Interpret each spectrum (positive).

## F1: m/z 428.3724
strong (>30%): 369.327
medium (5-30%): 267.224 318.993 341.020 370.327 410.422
Best ion formula, uncertain: C25H50NO4+. tR 1431 s.

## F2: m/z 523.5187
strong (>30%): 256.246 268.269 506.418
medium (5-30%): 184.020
Composition C33H67N2O2+; not identified further. A better scan would help confirm this. Much of the strong signal is not assigned to this ion. tR 1433 s.

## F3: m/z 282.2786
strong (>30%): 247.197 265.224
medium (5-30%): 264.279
Best ion formula, uncertain: C18H36NO+. Much of the strong signal is not assigned to this ion. tR 1434 s.

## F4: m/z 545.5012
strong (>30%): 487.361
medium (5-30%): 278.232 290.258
Composition C33H66N2NaO2+; not identified further. Another ion of the same compound would help confirm this. Much of the strong signal is not assigned to this ion. tR 1435 s.

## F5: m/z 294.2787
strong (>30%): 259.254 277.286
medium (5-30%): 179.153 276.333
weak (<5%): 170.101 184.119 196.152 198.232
Composition C19H36NO+; not identified further. A better scan would help confirm this. Much of the strong signal is not assigned to this ion. tR 1442 s.

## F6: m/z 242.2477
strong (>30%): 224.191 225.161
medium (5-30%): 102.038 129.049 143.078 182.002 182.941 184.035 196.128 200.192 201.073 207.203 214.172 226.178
Best ion formula, uncertain: C15H32NO+. A better scan would help confirm this. tR 1444 s.

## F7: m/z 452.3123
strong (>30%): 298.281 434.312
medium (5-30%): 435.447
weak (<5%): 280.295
Composition C22H47NO6P+; not identified further. A better scan would help confirm this. Much of the strong signal is not assigned to this ion. tR 1445 s.

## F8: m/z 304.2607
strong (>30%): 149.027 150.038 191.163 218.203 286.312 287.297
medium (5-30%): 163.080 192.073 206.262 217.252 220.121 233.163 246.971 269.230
Composition C18H35NNaO+; not identified further. Another ion of the same compound would help confirm this. tR 1451 s.

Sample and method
Organism: Homo sapiens
MS platform: LTQ Orbitrap Velos
Preparation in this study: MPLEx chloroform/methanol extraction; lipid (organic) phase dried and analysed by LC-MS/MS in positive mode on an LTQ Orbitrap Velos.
This injection: treatment: MERS-CoV delta4b mutant infection; time: 12 hours; material: Calu-3 2B4 cells; method: lipidomics, positive mode
Project: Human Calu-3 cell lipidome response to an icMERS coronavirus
